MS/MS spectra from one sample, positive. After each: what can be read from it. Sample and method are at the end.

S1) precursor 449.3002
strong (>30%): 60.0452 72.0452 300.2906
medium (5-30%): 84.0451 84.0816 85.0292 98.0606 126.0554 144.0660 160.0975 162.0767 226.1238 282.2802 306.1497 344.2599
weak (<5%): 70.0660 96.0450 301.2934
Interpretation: Low-mass fragments fit 162.0767 C6H12NO4+, 160.0975 C7H14NO3+, 144.0660 C6H10NO3+, 126.0554 C6H8NO2+, 98.0606 C5H8NO+, 85.0292 C4H5O2+, 84.0816 C5H10N+, 84.0451 C4H6NO+, 72.0452 C3H6NO+. Retention 11.6 min.

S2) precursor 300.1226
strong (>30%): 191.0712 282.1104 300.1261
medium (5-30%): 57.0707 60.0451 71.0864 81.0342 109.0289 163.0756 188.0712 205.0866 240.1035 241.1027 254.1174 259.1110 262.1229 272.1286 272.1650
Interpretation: Ion formula probably C17H18NO4+. Confidence 0.58. Retention 11.6 min.
Assigned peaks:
  57.0707 = C4H9+
  60.0451 = C2H6NO+
  71.0864 = C5H11+
  81.0342 = C5H5O+
  109.0289 = C6H5O2+
  163.0756 = C10H11O2+
  188.0712 = C11H10NO2+
  191.0712 = C11H11O3+
  205.0866 = C12H13O3+
  240.1035 = C15H14NO2+
  272.1286 = C16H18NO3+
  300.1261 = precursor

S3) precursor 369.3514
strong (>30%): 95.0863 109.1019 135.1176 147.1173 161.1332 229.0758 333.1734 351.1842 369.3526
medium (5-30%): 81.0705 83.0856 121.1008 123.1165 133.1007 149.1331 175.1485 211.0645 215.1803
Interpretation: Low-mass fragments fit 161.1332 C12H17+, 149.1331 C11H17+, 147.1173 C11H15+, 135.1176 C10H15+, 109.1019 C8H13+, 95.0863 C7H11+, 83.0856 C6H11+, 81.0705 C6H9+. Retention 11.6 min.

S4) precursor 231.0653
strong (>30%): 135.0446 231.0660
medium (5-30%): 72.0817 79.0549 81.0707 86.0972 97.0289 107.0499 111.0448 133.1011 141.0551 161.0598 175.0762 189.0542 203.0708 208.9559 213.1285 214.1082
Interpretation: Precursor loses CO to 203.0708. Low-mass fragments fit 111.0448 C6H7O2+, 107.0499 C7H7O+, 97.0289 C5H5O2+, 86.0972 C5H12N+, 81.0707 C6H9+, 79.0549 C6H7+. Retention 11.6 min.

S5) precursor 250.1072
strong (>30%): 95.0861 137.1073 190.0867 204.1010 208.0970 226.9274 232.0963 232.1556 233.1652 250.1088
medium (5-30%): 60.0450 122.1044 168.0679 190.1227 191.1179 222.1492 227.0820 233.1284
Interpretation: Ion formula probably C13H16NO4+. Retention 11.6 min.

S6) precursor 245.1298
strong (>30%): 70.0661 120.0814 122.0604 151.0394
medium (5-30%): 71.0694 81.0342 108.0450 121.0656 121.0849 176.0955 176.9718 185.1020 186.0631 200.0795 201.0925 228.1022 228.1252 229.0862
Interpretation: Low-mass fragments fit 122.0604 C7H8NO+, 121.0656 C8H9O+, 120.0814 C8H10N+, 108.0450 C6H6NO+, 81.0342 C5H5O+. Retention 11.6 min.

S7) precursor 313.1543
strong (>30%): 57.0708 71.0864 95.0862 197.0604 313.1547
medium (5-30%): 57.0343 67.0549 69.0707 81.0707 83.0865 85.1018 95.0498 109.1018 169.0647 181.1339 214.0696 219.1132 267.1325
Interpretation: Ion formula probably C18H21N2O3+. Confidence 0.53. Retention 11.6 min.
Assigned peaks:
  57.0343 = C3H5O+
  57.0708 = C4H9+
  67.0549 = C5H7+
  69.0707 = C5H9+
  71.0864 = C5H11+
  81.0707 = C6H9+
  83.0865 = C6H11+
  85.1018 = C6H13+
  95.0498 = C6H7O+
  95.0862 = C7H11+
  109.1018 = C8H13+
  169.0647 = C12H9O+
  181.1339 = C10H17N2O+
  197.0604 = C13H9O2+
  219.1132 = C12H15N2O2+
  313.1547 = precursor

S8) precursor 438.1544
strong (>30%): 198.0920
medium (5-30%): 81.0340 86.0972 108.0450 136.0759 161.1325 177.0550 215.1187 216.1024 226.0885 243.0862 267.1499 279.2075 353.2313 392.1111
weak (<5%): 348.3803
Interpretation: Low-mass fragments fit 136.0759 C8H10NO+, 108.0450 C6H6NO+, 86.0972 C5H12N+, 81.0340 C5H5O+. Retention 11.6 min.

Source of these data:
Source given for the study: cereal vinegar sediment (food)
Instrument: Q Exactive HF-X
Run details: extract: 80% methanol; method: positive mode, HSS T3, Q Exactive HF-X; material: cereal vinegar sediment
Dataset: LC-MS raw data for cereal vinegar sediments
